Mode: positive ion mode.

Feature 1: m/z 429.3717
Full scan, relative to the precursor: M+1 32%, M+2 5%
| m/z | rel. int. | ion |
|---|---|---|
| 137.096 | 12 | C9H13O+ |
| 149.098 | 18 |  |
| 163.112 | 27 | C11H15O+ |
| 165.091 | 100 | C10H13O2+ |
| 166.094 | 22 |  |
| 177.092 | 19 |  |
| 205.125 | 10 |  |
| 219.134 | 10 |  |
| 247.177 | 14 |  |
| 429.375 | 22 | precursor |
Assignment: Ion formula C29H49O2+; adduct and structure open. A better scan would help confirm this. Elutes at 3.9 min. CE 20.

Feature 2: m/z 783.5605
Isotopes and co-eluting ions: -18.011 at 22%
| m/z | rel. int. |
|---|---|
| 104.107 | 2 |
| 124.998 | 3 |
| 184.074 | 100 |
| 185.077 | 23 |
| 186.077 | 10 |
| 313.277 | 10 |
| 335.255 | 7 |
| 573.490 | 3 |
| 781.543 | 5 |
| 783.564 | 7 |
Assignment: Tentative composition C43H80N2O8P+. This ion alone may not settle the call. Elutes at 3.9 min. CE 20.

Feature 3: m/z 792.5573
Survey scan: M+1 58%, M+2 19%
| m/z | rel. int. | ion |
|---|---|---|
| 147.121 | 18 |  |
| 161.131 | 9 |  |
| 261.211 | 14 |  |
| 335.243 | 100 | C17H35O6+ |
| 335.265 | 42 |  |
| 336.250 | 16 |  |
| 336.269 | 13 |  |
| 370.356 | 13 |  |
| 493.302 | 9 | C24H45O10+ |
| 613.467 | 27 | C35H65O8+ |
Assignment: Tentative composition C45H78NO10+. Elutes at 3.9 min. CE 20.

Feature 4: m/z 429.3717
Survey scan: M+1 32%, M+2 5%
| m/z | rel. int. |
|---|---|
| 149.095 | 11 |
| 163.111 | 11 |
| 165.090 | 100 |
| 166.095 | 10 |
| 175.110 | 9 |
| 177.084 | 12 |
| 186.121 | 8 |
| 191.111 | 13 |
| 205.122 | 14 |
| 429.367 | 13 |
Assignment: Tentative composition C29H49O2+. A better scan would help confirm this. Elutes at 3.9 min. CE 20.

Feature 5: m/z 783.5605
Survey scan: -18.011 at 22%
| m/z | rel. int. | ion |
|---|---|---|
| 184.074 | 100 | C5H15NO4P+ |
| 185.078 | 23 |  |
| 186.078 | 6 |  |
| 313.272 | 4 |  |
| 335.263 | 2 |  |
| 573.495 | 2 |  |
| 765.609 | 2 |  |
| 781.550 | 9 |  |
| 783.549 | 5 |  |
Assignment: Tentative composition C43H80N2O8P+. This ion alone may not settle the call. Elutes at 3.9 min. CE 20.

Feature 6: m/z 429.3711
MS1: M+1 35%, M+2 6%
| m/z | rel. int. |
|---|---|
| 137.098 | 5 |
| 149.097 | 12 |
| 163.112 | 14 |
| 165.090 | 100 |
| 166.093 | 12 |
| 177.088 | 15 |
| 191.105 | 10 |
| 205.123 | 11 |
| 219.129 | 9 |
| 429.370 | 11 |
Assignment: Ion formula C29H49O2+; adduct and structure open. A better scan would help confirm this. Elutes at 3.9 min. CE 20.

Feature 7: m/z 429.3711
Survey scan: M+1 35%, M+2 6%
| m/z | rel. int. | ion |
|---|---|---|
| 137.095 | 7 |  |
| 149.098 | 12 |  |
| 163.108 | 18 |  |
| 163.118 | 9 |  |
| 165.091 | 100 | C10H13O2+ |
| 177.091 | 15 | C11H13O2+ |
| 191.103 | 10 |  |
| 201.133 | 10 |  |
| 205.123 | 10 | C13H17O2+ |
| 429.373 | 17 | precursor |
Assignment: Ion formula C29H49O2+; adduct and structure open. A better scan would help confirm this. Elutes at 3.9 min. CE 20.

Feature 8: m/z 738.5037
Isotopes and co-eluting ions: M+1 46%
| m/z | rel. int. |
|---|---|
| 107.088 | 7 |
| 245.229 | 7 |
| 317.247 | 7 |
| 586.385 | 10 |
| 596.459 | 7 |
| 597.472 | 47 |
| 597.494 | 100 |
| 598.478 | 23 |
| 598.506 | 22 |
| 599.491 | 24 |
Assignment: Ion formula C41H73NO8P+; adduct and structure open. Elutes at 3.9 min. CE 20.

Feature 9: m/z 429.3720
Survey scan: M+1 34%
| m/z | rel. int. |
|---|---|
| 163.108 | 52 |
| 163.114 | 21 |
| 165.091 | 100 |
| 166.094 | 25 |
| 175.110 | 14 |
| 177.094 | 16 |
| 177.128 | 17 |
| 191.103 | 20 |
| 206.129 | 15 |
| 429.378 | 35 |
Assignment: Tentative composition C29H49O2+. Much of the strong signal is not assigned to this ion. Elutes at 3.9 min. CE 20.

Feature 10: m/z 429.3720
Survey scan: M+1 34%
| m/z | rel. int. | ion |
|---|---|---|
| 121.098 | 11 |  |
| 149.099 | 14 |  |
| 163.118 | 16 |  |
| 165.090 | 100 | C10H13O2+ |
| 166.097 | 7 |  |
| 173.129 | 8 |  |
| 191.107 | 6 | C12H15O2+ |
| 205.128 | 8 |  |
| 233.147 | 17 |  |
| 235.149 | 6 |  |
Assignment: Tentative composition C29H49O2+. Elutes at 3.9 min. CE 20.

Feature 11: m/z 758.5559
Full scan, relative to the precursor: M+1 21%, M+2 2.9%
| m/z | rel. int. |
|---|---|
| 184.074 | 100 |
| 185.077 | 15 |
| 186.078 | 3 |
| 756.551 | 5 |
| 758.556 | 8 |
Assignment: Probably PC 34:3, C42H78NO8P, as [M+H]+. What was isolated is the M+2 isotope of that ion. Elutes at 3.9 min. CE 20.

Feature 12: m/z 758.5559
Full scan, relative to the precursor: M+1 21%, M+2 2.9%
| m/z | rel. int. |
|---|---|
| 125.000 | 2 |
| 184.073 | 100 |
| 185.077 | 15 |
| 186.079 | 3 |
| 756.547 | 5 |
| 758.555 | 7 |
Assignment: Probably PC 34:3, C42H78NO8P, as [M+H]+. What was isolated is the M+2 isotope of that ion. Elutes at 4.0 min. CE 20.

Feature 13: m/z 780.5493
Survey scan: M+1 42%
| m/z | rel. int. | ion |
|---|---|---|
| 184.074 | 100 | C5H15NO4P+ |
| 185.080 | 2 |  |
| 780.545 | 5 | precursor |
Assignment: Likely formula C44H78NO8P ([M+H]+, ion C44H79NO8P+). Likely class: Glycerophospholipids. Elutes at 4.0 min. CE 20.

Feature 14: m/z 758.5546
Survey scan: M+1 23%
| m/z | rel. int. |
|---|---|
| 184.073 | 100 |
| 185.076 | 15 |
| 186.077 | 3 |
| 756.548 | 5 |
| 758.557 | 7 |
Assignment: Probably PC 34:3, C42H78NO8P, as [M+H]+. What was isolated is the M+2 isotope of that ion. Elutes at 4.0 min. CE 20.

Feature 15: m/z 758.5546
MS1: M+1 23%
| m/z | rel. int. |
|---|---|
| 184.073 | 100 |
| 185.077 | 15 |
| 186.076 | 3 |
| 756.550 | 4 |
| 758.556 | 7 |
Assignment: Probably PC 34:3, C42H78NO8P, as [M+H]+. What was isolated is the M+2 isotope of that ion. Elutes at 4.0 min. CE 20.

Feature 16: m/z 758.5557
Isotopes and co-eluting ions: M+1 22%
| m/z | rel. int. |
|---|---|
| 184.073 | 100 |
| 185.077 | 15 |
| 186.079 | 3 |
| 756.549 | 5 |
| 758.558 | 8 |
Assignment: Probably PC 34:3, C42H78NO8P, as [M+H]+. What was isolated is the M+2 isotope of that ion. Elutes at 4.0 min. CE 20.

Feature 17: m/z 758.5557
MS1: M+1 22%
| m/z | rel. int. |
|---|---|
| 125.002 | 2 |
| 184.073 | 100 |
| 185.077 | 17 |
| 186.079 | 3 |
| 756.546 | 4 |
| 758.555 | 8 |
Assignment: Probably PC 34:3, C42H78NO8P, as [M+H]+. What was isolated is the M+2 isotope of that ion. Elutes at 4.0 min. CE 20.

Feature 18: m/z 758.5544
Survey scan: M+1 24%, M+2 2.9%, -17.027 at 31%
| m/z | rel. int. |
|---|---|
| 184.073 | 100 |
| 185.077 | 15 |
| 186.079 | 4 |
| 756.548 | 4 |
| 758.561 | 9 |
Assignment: Probably PC 34:3, C42H78NO8P, as [M+H]+. What was isolated is the M+2 isotope of that ion. Elutes at 4.1 min. CE 20.

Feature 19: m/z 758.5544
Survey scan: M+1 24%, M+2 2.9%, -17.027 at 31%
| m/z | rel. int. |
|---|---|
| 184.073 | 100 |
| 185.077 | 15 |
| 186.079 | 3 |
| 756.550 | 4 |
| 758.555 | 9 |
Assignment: Probably PC 34:3, C42H78NO8P, as [M+H]+. What was isolated is the M+2 isotope of that ion. Elutes at 4.1 min. CE 20.

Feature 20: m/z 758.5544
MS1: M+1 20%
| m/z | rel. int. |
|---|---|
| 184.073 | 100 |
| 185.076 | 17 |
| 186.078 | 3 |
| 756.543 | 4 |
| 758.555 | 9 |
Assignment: Probably PC 34:3, C42H78NO8P, as [M+H]+. What was isolated is the M+2 isotope of that ion. Elutes at 4.1 min. CE 20.

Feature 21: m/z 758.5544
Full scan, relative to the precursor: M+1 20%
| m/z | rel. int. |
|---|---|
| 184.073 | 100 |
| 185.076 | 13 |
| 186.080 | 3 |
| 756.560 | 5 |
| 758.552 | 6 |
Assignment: Probably PC 34:3, C42H78NO8P, as [M+H]+. What was isolated is the M+2 isotope of that ion. Elutes at 4.1 min. CE 20.

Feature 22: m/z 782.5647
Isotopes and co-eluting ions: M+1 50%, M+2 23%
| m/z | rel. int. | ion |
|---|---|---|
| 184.073 | 100 | C5H15NO4P+ |
| 185.077 | 7 |  |
| 643.526 | 2 |  |
| 782.561 | 24 | precursor |
Assignment: Likely formula C44H80NO8P ([M+H]+, ion C44H81NO8P+). Likely class: Glycerophospholipids. Elutes at 4.1 min. CE 20.

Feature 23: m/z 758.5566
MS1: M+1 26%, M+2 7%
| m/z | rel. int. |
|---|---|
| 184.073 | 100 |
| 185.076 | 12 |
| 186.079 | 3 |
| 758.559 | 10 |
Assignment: Probably PC 34:3, C42H78NO8P, as [M+H]+. What was isolated is the M+2 isotope of that ion. Elutes at 4.1 min. CE 20.

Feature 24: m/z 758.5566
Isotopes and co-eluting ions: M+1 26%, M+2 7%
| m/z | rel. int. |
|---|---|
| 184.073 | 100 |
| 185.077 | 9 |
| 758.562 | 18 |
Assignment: Probably PC 34:3, C42H78NO8P, as [M+H]+. What was isolated is the M+2 isotope of that ion. Elutes at 4.1 min. CE 20.

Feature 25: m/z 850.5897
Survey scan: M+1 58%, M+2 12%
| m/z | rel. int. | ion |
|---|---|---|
| 184.073 | 100 | C5H15NO4P+ |
| 185.081 | 3 |  |
| 850.584 | 24 |  |
Assignment: Probably PC 40:6;O, C48H84NO9P, as [M+H]+. Elutes at 4.1 min. CE 20.

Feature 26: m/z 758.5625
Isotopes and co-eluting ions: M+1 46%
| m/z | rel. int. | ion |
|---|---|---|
| 184.074 | 100 | C5H15NO4P+ |
| 185.076 | 7 |  |
| 758.564 | 17 | precursor |
Assignment: Tentatively the lipid PC 34:2 (C42H80NO8P, [M+H]+). Elutes at 4.2 min. CE 20.

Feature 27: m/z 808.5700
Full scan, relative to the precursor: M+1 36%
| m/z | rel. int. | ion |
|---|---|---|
| 184.073 | 100 | C5H15NO4P+ |
| 185.081 | 42 | C9H13O4+ |
| 333.283 | 4 |  |
| 371.273 | 7 |  |
| 389.198 | 3 |  |
| 390.313 | 3 |  |
| 667.492 | 3 |  |
| 667.528 | 20 | C36H76O8P+ |
| 668.532 | 5 |  |
| 808.573 | 25 | precursor |
Assignment: [M+H]+ of C42H82NO11P; a weak lead is CCCCCCCCCCCCCCCC(=O)OCC(COP(=O)([O-])OCC[N+](C)(C)C)OC(=O)CCCCCCCC1OOC(CCCCCCCC)O1 or something close to it. Likely class: Glycerophospholipids. A better scan would help confirm this. Elutes at 4.2 min. CE 20.

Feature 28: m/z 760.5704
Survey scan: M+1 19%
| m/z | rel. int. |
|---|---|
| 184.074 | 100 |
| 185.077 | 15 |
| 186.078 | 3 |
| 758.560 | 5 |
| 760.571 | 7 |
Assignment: Probably PC 34:2, C42H80NO8P, as [M+H]+. What was isolated is the M+2 isotope of that ion. Elutes at 4.2 min. CE 20.

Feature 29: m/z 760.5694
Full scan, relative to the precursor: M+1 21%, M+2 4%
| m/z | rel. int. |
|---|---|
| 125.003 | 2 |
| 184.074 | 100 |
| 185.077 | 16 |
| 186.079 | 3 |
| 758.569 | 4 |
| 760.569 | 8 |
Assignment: Probably PC 34:2, C42H80NO8P, as [M+H]+. What was isolated is the M+2 isotope of that ion. Elutes at 4.2 min. CE 20.

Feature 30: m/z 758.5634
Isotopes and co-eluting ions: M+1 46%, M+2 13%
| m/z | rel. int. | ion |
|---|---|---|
| 184.074 | 100 | C5H15NO4P+ |
| 185.077 | 7 |  |
| 758.563 | 20 | precursor |
Assignment: Tentatively the lipid PC 34:2 (C42H80NO8P, [M+H]+). Elutes at 4.2 min. CE 20.

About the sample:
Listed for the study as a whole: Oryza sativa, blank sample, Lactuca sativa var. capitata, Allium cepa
Instrument: Waters Xevo G2 Q-Tof
Sample metadata: tissue: fruit; organism: Prunus mume
Project: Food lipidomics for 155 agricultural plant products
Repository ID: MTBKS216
